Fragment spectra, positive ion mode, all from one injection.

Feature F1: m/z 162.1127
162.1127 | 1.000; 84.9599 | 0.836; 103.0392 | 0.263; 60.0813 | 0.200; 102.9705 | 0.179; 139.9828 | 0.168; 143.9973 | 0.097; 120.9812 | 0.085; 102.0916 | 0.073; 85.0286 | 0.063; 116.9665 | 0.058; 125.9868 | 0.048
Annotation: The ion is C7H16NO3+. RT 46 s.

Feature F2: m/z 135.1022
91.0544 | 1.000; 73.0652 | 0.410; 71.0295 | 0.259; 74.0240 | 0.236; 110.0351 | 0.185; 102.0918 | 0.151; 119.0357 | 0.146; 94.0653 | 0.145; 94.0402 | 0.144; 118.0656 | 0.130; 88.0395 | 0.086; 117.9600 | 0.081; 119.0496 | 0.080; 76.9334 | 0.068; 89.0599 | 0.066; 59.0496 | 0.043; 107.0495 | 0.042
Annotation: Tentative composition C6H15O3+. The call may need more than this one scan. Some main peaks are unassigned, so the spectrum may be mixed. RT 50 s.

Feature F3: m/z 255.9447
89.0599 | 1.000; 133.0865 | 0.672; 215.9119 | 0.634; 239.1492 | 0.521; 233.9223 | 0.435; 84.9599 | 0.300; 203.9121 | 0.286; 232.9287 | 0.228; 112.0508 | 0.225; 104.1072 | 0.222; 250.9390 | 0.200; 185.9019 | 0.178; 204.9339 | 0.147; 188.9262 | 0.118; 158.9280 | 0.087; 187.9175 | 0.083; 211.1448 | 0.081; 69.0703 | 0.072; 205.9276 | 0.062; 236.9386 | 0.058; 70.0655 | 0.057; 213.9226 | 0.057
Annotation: No formula scored well. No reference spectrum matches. RT 53 s.

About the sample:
Sample origin: Mus musculus
Mass spectrometer: Q Exactive
Study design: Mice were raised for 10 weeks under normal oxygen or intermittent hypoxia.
Material: aorta
Dataset: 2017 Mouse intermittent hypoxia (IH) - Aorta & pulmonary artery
